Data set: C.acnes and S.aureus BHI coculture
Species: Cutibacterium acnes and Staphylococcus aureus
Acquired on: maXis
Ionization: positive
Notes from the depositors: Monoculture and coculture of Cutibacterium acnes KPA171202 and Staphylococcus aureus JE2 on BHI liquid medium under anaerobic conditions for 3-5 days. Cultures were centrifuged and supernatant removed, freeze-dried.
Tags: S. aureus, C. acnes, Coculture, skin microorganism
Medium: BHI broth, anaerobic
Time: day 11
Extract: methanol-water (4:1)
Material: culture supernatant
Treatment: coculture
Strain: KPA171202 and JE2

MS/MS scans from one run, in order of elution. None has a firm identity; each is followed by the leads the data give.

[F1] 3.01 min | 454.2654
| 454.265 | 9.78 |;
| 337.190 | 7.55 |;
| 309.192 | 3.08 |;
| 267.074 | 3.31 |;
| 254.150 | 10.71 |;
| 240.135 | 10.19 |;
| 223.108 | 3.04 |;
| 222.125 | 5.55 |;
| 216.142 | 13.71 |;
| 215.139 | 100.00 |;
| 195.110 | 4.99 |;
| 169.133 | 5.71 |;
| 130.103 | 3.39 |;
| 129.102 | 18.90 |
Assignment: Fragments: 169.133 C9H17N2O+, 129.102 C6H13N2O+. Likely formula C21H35N5O6 ([M+H]+, ion C21H36N5O6+).

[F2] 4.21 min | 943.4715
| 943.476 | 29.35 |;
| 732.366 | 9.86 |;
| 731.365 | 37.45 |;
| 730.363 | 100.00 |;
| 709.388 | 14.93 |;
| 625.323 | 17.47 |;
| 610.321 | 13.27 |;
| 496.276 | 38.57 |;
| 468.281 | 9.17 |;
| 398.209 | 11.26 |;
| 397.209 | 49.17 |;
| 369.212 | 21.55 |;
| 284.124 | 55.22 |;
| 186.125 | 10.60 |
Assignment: Formula: undetermined. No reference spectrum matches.

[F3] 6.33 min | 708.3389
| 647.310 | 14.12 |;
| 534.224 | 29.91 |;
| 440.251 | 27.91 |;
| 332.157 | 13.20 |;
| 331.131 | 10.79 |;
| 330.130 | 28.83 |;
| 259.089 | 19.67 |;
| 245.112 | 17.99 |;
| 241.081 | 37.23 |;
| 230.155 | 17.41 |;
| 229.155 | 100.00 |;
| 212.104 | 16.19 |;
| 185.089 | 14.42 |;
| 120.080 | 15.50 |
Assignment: Low-mass fragments fit 120.080 C8H10N+. Commonly read as 120.080 (phenylalanine immonium), though other structures fit. Formula: undetermined. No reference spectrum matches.

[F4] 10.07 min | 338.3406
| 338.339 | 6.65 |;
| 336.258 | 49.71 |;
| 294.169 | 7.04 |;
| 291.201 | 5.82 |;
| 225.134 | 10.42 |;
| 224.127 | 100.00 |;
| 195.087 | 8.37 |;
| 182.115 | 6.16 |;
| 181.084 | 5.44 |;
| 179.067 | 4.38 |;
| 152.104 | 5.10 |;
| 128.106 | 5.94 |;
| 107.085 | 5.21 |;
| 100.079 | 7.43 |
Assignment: Low-mass fragments fit 128.106 C7H14NO+, 107.085 C8H11+. Formula: undetermined. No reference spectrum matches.

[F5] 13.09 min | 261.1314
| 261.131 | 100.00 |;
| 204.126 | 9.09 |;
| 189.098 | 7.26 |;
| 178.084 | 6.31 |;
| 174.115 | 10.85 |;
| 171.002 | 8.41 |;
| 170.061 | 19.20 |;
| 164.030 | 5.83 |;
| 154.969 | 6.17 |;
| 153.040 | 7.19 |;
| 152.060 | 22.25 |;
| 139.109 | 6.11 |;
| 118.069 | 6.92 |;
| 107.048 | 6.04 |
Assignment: Formula: undetermined. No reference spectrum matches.
